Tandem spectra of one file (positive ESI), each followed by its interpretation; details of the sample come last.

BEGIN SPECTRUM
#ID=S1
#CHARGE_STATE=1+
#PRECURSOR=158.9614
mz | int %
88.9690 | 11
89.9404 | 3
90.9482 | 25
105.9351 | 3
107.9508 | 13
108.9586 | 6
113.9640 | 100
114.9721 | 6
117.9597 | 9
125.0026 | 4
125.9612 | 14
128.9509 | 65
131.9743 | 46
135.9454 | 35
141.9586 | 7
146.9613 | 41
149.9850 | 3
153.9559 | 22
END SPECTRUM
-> Likely inorganic or metal-containing ion. (p = 0.80). Elutes at 8.0 min.

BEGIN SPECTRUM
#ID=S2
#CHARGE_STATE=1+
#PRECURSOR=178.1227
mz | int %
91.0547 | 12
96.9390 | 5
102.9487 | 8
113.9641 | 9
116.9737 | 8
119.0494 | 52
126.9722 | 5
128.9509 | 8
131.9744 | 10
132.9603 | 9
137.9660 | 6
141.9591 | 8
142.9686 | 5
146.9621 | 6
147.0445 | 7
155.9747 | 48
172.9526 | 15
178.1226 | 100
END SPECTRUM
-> Ion formula probably C11H16NO+. Elutes at 8.0 min.

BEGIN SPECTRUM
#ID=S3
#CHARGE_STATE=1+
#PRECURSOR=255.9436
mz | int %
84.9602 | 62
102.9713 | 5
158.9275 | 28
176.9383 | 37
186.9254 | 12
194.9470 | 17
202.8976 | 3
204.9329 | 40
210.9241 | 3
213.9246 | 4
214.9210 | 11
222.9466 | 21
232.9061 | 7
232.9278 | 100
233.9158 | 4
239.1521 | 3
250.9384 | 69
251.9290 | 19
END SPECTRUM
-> Likely inorganic or metal-containing ion. (p = 0.80). Elutes at 8.0 min.

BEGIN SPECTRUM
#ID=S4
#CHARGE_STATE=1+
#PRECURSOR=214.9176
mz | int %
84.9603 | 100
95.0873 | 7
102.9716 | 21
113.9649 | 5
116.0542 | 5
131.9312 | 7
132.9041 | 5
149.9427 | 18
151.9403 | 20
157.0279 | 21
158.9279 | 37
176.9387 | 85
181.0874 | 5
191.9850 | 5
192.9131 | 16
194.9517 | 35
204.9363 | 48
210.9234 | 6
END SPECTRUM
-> Likely inorganic or metal-containing ion. (p = 0.80). Elutes at 8.0 min.

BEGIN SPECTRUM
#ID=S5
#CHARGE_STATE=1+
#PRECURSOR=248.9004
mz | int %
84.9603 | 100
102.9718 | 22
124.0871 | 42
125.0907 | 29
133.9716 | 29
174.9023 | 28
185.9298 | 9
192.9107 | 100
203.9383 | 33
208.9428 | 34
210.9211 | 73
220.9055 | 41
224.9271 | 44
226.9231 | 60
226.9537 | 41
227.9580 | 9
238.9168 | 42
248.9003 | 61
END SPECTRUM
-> Likely inorganic or metal-containing ion. (p = 0.80). Elutes at 8.0 min.

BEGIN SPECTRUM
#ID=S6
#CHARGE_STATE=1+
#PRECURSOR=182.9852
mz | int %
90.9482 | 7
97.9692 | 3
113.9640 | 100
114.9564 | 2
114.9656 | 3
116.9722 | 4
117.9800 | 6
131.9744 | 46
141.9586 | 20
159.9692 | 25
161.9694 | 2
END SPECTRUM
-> Likely inorganic or metal-containing ion. (p = 0.80). Elutes at 8.0 min.

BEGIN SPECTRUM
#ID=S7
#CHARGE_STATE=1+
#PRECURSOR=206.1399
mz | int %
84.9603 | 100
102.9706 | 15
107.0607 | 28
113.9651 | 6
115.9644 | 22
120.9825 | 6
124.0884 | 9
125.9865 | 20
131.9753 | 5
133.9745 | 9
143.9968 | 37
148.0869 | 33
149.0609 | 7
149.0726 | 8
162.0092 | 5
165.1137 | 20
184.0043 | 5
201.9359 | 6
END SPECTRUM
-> Ion formula probably C10H16N5+. The call may need more than this one scan. Much of the strong signal is not assigned to this ion. Elutes at 8.0 min.

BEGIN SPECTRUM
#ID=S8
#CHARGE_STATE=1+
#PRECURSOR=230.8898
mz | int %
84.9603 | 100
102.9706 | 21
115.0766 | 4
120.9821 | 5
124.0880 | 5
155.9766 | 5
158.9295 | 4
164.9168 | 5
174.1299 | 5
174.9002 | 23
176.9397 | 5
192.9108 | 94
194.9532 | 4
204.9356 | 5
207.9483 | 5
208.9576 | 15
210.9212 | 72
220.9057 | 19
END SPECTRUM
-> Likely inorganic or metal-containing ion. (p = 0.80). Elutes at 8.0 min.

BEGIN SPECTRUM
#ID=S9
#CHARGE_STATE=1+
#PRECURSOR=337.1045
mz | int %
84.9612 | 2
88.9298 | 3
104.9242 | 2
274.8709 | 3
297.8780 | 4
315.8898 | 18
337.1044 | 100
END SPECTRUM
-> The ion is C18H18NaO5+. Another ion of the same compound would help confirm this. Elutes at 8.0 min.

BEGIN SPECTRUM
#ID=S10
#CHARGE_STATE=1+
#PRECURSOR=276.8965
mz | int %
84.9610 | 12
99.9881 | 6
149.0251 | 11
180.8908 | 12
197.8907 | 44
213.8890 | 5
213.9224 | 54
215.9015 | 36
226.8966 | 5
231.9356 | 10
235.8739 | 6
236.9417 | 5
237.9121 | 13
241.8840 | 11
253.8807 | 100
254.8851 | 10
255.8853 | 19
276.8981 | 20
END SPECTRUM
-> Likely inorganic or metal-containing ion. (p = 0.80). Elutes at 8.0 min.

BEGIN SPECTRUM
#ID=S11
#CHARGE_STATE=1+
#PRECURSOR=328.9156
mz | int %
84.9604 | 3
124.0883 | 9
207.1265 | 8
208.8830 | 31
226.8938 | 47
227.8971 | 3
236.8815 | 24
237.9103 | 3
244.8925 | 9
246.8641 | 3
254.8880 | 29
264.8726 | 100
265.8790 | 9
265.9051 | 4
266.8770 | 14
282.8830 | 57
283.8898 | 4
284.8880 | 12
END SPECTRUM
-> Likely inorganic or metal-containing ion. (p = 0.80). Elutes at 8.0 min.

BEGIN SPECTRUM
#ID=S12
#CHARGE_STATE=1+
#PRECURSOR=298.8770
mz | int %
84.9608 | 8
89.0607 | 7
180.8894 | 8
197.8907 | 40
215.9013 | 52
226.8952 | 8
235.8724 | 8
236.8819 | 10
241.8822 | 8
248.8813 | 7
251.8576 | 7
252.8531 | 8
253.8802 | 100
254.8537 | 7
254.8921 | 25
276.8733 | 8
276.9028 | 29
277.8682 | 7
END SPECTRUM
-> Likely inorganic or metal-containing ion. (p = 0.80). Elutes at 8.1 min.

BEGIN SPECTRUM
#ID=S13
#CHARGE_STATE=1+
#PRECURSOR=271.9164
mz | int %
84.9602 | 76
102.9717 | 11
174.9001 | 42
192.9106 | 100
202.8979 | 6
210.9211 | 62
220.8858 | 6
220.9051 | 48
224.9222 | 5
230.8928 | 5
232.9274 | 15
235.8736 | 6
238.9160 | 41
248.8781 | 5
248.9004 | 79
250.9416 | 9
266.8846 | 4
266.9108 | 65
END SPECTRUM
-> Likely inorganic or metal-containing ion. (p = 0.80). Elutes at 8.1 min.

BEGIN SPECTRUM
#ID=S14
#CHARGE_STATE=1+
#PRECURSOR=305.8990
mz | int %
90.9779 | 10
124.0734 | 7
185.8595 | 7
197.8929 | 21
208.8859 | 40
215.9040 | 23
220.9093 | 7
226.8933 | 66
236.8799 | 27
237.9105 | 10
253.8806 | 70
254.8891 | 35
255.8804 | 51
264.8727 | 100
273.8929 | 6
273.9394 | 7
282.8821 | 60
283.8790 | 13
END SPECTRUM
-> Likely inorganic or metal-containing ion. (p = 0.80). Elutes at 8.1 min.

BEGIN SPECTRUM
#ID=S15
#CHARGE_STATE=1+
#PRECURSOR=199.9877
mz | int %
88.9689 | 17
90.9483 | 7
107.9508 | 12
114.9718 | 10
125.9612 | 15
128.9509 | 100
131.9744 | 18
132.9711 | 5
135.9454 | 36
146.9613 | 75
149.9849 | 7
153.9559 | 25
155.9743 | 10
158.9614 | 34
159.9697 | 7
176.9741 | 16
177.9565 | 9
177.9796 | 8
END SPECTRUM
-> Likely inorganic or metal-containing ion. (p = 0.80). Elutes at 8.1 min.

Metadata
Source given for the study: environmental samples
MS platform: Q Exactive
Preparation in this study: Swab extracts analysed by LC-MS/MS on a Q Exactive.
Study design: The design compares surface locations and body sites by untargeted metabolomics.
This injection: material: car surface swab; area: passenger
Project: MS Human habitat Group 3
Accession: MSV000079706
